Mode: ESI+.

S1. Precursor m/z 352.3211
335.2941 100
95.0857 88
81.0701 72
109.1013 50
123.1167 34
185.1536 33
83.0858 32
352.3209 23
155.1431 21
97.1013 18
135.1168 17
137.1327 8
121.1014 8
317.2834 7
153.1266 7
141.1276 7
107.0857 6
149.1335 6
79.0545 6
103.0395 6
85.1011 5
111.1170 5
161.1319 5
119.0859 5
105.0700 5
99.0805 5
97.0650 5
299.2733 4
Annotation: Tentatively the lipid FA 22:3 (C22H38O2, [M+NH4]+). RT = 660 s.
Peak formulas, by exact mass: 352.3209 C22H42NO2+ (precursor); 335.2941 C22H39O2+; 317.2834 C22H37O+; 299.2733 C22H35+; 185.1536 C11H21O2+; 161.1319 C12H17+; 155.1431 C10H19O+; 153.1266 C10H17O+; 149.1335 C11H17+; 141.1276 C9H17O+; 137.1327 C10H17+; 135.1168 C10H15+; 123.1167 C9H15+; 121.1014 C9H13+; 119.0859 C9H11+; 111.1170 C8H15+; 109.1013 C8H13+; 107.0857 C8H11+; 105.0700 C8H9+; 99.0805 C6H11O+; 97.1013 C7H13+; 97.0650 C6H9O+; 95.0857 C7H11+; 85.1011 C6H13+; 83.0858 C6H11+; 81.0701 C6H9+; 79.0545 C6H7+

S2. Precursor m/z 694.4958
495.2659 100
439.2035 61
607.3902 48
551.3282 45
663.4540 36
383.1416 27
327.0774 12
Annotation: Mass differences fit CH5N to 663.4540. Formula candidates: C43H69NO4P+ (score 0.15, explains 95%). RT = 661 s

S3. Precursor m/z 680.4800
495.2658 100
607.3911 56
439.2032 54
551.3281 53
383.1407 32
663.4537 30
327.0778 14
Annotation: Likely Tris(2,4-di-tert-butylphenyl)phosphate, CC(C)(C)c1ccc(OP(=O)(Oc2ccc(C(C)(C)C)cc2C(C)(C)C)Oc2ccc(C(C)(C)C)cc2C(C)(C)C)c(C(C)(C)C)c1 (C42H63O4P, [M+NH4]+). Likely class: Organic phosphoric acids and derivatives. RT = 665 s.
Peak formulas, by exact mass: 663.4537 C42H64O4P+; 607.3911 C38H56O4P+; 551.3281 C34H48O4P+; 495.2658 C30H40O4P+; 439.2032 C26H32O4P+; 383.1407 C22H24O4P+; 327.0778 C18H16O4P+
Structure candidates for C42H63O4P [M+NH4]+, most likely first: Tris(2,4-di-tert-butylphenyl)phosphate, CC(C)(C)c1ccc(OP(=O)(Oc2ccc(C(C)(C)C)cc2C(C)(C)C)Oc2ccc(C(C)(C)C)cc2C(C)(C)C)c(C(C)(C)C)c1, p=0.84; not listed, p=0.16

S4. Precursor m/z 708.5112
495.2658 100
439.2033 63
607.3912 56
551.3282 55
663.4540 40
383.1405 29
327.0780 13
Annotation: Mass differences fit C2H7N to 663.4540. Formula candidates: C44H71NO4P+ (score 0.16, explains 100%). RT = 668 s

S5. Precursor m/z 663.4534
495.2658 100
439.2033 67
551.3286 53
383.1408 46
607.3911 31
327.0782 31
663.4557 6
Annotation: Likely Tris(2,4-di-tert-butylphenyl)phosphate, CC(C)(C)c1ccc(OP(=O)(Oc2ccc(C(C)(C)C)cc2C(C)(C)C)Oc2ccc(C(C)(C)C)cc2C(C)(C)C)c(C(C)(C)C)c1 (C42H63O4P, [M+H]+). Likely class: Organic phosphoric acids and derivatives. RT = 668 s.
Peak formulas, by exact mass: 663.4557 C42H64O4P+ (precursor); 607.3911 C38H56O4P+; 551.3286 C34H48O4P+; 495.2658 C30H40O4P+; 439.2033 C26H32O4P+; 383.1408 C22H24O4P+; 327.0782 C18H16O4P+
Structure candidates for C42H63O4P [M+H]+, most likely first: Tris(2,4-di-tert-butylphenyl)phosphate, CC(C)(C)c1ccc(OP(=O)(Oc2ccc(C(C)(C)C)cc2C(C)(C)C)Oc2ccc(C(C)(C)C)cc2C(C)(C)C)c(C(C)(C)C)c1, p=0.77; tris(3,5-ditert-butylphenyl) phosphate, CC(C)(C)c1cc(OP(=O)(Oc2cc(C(C)(C)C)cc(C(C)(C)C)c2)Oc2cc(C(C)(C)C)cc(C(C)(C)C)c2)cc(C(C)(C)C)c1, p=0.04; not listed, p=0.19

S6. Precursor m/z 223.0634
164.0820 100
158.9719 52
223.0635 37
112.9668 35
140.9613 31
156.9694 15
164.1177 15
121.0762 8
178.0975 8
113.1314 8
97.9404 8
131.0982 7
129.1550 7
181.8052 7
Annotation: Not annotated. RT = 671 s

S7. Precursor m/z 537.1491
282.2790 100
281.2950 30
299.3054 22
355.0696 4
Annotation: Reads as siloxane background ion. This scan alone may not settle the call. RT = 672 s

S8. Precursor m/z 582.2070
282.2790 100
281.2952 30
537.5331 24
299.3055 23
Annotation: Reads as siloxane background ion. This scan alone may not settle the call. RT = 672 s

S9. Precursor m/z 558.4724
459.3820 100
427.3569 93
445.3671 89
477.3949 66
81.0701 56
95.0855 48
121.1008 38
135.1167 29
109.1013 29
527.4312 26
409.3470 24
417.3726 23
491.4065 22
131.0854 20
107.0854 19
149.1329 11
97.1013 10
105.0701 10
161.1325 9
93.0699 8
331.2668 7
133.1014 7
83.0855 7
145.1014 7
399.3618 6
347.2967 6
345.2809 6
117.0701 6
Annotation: Ion formula probably C32H64NO6+. RT = 672 s.
Peak formulas, by exact mass: 527.4312 C31H59O6+; 477.3949 C30H53O4+; 459.3820 C30H51O3+; 445.3671 C29H49O3+; 427.3569 C29H47O2+; 161.1325 C12H17+; 149.1329 C11H17+; 145.1014 C11H13+; 135.1167 C10H15+; 133.1014 C10H13+; 131.0854 C10H11+; 121.1008 C9H13+; 117.0701 C9H9+; 109.1013 C8H13+; 107.0854 C8H11+; 105.0701 C8H9+; 97.1013 C7H13+; 95.0855 C7H11+; 93.0699 C7H9+; 83.0855 C6H11+; 81.0701 C6H9+

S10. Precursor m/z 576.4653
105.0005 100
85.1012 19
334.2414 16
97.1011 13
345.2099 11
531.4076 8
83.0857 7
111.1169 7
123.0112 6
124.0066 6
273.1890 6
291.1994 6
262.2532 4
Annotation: Ion C32H66NO5S+, likely [M+NH4]+ of C32H62O5S; structure open. Likely class: Carboxylic acids and derivatives. RT = 675 s.
Peak formulas, by exact mass: 531.4076 C30H59O5S+; 334.2414 C17H36NO3S+; 291.1994 C15H31O3S+; 273.1890 C15H29O2S+; 262.2532 C18H32N+; 123.0112 C3H7O3S+; 111.1169 C8H15+; 105.0005 C3H5O2S+; 97.1011 C7H13+; 85.1012 C6H13+; 83.0857 C6H11+
Structure candidates for C32H62O5S [M+NH4]+, most likely first: CCCCCCCCCCCCCCOC(=O)CCS(=O)CCC(=O)OCCCCCCCCCCCC (in silico), p=0.19; not listed, p=0.81

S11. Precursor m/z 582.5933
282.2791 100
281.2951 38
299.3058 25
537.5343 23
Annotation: [M+NH4]+ of C36H72N2O2; a weak lead is N-[2-(hexadecanoylamino)ethyl]octadecanamide, CCCCCCCCCCCCCCCCCC(=O)NCCNC(=O)CCCCCCCCCCCCCCC or something close to it. RT = 679 s.
Peak formulas, by exact mass: 537.5343 C34H69N2O2+; 299.3058 C18H39N2O+; 282.2791 C18H36NO+; 281.2951 C18H37N2+
Structure candidates for C36H72N2O2 [M+NH4]+, most likely first: N-[2-(hexadecanoylamino)ethyl]octadecanamide, CCCCCCCCCCCCCCCCCC(=O)NCCNC(=O)CCCCCCCCCCCCCCC, p=0.65; not listed, p=0.35

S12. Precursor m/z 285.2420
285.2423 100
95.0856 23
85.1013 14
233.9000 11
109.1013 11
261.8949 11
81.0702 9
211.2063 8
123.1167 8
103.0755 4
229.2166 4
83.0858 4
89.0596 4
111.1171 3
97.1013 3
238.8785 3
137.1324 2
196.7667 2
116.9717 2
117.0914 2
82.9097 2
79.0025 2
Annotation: Tentatively the lipid MG 14:0 (C17H34O4, [M+H-H2O]+). RT = 679 s.
Peak formulas, by exact mass: 285.2423 C17H33O3+ (precursor); 229.2166 C14H29O2+; 211.2063 C14H27O+; 137.1324 C10H17+; 123.1167 C9H15+; 117.0914 C6H13O2+; 111.1171 C8H15+; 109.1013 C8H13+; 103.0755 C5H11O2+; 97.1013 C7H13+; 95.0856 C7H11+; 85.1013 C6H13+; 83.0858 C6H11+; 81.0702 C6H9+

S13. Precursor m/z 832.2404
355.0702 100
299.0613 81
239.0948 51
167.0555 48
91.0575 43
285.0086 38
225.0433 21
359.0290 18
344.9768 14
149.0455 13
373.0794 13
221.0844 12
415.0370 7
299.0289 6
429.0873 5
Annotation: Reads as siloxane background ion. RT = 680 s

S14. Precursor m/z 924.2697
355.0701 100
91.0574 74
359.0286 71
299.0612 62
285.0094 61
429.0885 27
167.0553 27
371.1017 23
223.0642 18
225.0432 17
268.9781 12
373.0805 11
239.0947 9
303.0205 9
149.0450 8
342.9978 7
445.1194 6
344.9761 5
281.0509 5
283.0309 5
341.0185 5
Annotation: Reads as siloxane background ion. RT = 682 s

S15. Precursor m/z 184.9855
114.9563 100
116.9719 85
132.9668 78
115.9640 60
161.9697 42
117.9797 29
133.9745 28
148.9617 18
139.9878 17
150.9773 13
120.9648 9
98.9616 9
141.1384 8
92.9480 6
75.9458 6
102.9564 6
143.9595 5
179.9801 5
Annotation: Reads as inorganic or metal-containing ion. RT = 689 s

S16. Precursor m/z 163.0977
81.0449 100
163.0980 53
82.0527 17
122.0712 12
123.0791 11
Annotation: Ion C8H11N4+, likely [M+H]+ of C8H10N4; structure open. RT = 691 s.
Peak formulas, by exact mass: 163.0980 C8H11N4+ (precursor); 123.0791 C6H9N3+•; 122.0712 C6H8N3+; 81.0449 C4H5N2+

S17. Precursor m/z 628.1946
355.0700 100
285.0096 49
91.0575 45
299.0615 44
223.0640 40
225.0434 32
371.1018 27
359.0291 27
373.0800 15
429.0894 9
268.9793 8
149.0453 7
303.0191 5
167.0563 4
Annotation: Reads as siloxane background ion. RT = 692 s

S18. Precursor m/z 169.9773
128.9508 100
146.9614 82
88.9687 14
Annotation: Reads as inorganic or metal-containing ion. RT = 697 s

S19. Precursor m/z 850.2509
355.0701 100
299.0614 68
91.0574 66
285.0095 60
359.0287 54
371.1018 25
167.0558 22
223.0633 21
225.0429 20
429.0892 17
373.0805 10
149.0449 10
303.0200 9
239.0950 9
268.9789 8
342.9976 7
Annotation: Reads as siloxane background ion. RT = 698 s

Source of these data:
Source given for the study: environmental samples
Acquired on: Q Exactive
Material: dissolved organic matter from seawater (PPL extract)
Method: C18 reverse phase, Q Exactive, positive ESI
Extract: solid phase extraction (PPL), methanol
Data set: Lab ETNP 2017 and 2018
